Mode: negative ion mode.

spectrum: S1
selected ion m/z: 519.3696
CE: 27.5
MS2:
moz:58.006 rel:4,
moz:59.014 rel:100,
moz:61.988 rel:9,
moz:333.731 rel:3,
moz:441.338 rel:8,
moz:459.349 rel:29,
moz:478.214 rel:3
Best ion formula, uncertain: C31H51O6-.
Peak formulas, by exact mass: 59.014 C2H3O2-; 441.338 C29H45O3- (C2H6O3 lost); 459.349 C29H47O4- (C2H4O2 lost)

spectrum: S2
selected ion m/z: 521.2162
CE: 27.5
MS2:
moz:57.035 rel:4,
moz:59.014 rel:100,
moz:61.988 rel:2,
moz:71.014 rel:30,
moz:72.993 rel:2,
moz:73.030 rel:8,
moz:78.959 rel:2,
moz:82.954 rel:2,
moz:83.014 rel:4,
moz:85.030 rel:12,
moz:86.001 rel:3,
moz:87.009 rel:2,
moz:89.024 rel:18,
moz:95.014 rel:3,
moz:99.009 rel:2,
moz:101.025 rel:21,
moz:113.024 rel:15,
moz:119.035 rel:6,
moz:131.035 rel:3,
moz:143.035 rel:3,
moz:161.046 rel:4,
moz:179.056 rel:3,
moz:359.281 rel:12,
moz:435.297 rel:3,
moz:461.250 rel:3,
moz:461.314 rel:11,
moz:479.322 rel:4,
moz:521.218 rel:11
Best ion formula, uncertain: C24H38ClO10-.
Peak formulas, by exact mass: 59.014 C2H3O2-; 71.014 C3H3O2-; 73.030 C3H5O2-; 85.030 C4H5O2-; 89.024 C3H5O3-; 101.025 C4H5O3-; 113.024 C5H5O3-; 119.035 C4H7O4-; 161.046 C6H9O5-; 521.218 C24H38ClO10- precursor

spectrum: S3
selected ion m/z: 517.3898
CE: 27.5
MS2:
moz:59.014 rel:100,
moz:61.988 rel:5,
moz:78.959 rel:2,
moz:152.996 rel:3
Best ion formula, uncertain: C32H53O5-.
Peak formulas, by exact mass: 59.014 C2H3O2-

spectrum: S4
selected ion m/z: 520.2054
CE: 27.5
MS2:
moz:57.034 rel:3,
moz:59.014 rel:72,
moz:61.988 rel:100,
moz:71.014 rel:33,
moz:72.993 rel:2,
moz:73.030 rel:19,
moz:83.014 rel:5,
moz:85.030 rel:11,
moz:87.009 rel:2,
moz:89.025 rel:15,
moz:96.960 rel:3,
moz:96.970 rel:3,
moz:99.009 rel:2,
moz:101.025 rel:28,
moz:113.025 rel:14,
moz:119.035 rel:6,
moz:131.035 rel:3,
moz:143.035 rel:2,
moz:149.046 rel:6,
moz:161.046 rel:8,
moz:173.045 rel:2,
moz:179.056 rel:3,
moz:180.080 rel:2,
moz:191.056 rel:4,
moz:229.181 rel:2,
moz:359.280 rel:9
Small ions: 161.046 C6H9O5-, 149.046 C5H9O5-, 119.035 C4H7O4-, 113.025 C5H5O3-, 101.025 C4H5O3-, 89.025 C3H5O3-, 85.030 C4H5O2-, 73.030 C3H5O2-, 71.014 C3H3O2-, 59.014 C2H3O2-.

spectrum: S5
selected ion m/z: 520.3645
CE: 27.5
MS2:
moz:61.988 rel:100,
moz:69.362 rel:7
Best ion formula, uncertain: C30H50NO6-.

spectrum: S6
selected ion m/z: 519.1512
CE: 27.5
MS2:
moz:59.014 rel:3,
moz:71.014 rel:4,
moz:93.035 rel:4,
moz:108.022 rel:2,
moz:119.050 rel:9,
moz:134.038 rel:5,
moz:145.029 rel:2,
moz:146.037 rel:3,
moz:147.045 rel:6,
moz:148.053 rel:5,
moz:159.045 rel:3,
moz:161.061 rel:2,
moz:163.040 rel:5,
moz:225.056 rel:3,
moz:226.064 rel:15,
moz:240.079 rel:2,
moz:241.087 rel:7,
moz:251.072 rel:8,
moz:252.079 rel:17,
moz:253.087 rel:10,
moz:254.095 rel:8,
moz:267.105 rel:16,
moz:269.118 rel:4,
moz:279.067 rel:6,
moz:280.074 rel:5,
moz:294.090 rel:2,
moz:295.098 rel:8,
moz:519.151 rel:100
Ion C25H27O12-, likely [M-H]- of C25H28O12; structure open.
Peak formulas, by exact mass: 59.014 C2H3O2-; 71.014 C3H3O2-; 93.035 C6H5O-; 108.022 C6H4O2-•; 119.050 C8H7O-; 134.038 C8H6O2-•; 145.029 C9H5O2-; 146.037 C9H6O2-•; 147.045 C9H7O2-; 148.053 C9H8O2-•; 159.045 C10H7O2-; 161.061 C10H9O2-; 163.040 C9H7O3-; 225.056 C14H9O3-; 226.064 C14H10O3-•; 240.079 C15H12O3-•; 241.087 C15H13O3-; 251.072 C16H11O3-; 252.079 C16H12O3-•; 253.087 C16H13O3-; 254.095 C16H14O3-•; 269.118 C17H17O3-; 279.067 C17H11O4-; 280.074 C17H12O4-•; 294.090 C18H14O4-•; 295.098 C18H15O4-; 519.151 C25H27O12- precursor

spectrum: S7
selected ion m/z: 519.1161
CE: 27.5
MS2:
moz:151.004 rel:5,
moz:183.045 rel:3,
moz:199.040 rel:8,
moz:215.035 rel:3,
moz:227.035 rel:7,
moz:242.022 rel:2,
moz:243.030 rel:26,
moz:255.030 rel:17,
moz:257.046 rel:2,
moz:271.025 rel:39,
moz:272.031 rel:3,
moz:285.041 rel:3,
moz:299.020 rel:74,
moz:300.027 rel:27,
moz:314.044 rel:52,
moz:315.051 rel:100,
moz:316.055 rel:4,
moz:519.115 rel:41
Tentatively isorhamnetin 3-(6''-acetylgalactoside), COc1cc(-c2oc3cc(O)cc(O)c3c(=O)c2OC2OC(COC(C)=O)C(O)C(O)C2O)ccc1O or a related isomer (C24H24O13, [M-H]-). Likely class: Flavonoids.
Peak formulas, by exact mass: 199.040 C12H7O3-; 227.035 C13H7O4-; 243.030 C13H7O5-; 300.027 C15H8O7-•; 314.044 C16H10O7-•; 315.051 C16H11O7-; 519.115 C24H23O13- precursor
Chance of each structure for C24H24O13 [M-H]-: isorhamnetin 3-(6''-acetylgalactoside), COc1cc(-c2oc3cc(O)cc(O)c3c(=O)c2OC2OC(COC(C)=O)C(O)C(O)C2O)ccc1O 0.20; something else 0.80

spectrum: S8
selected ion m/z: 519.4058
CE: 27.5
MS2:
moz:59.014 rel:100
Best ion formula, uncertain: C32H55O5-.
Peak formulas, by exact mass: 59.014 C2H3O2-

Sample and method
Species named by the depositors: Ilex latifolia
Acquired on: Q Exactive
Data set: Reference metabolome of Ilex latifolia, several tissues, redundant spectra removed
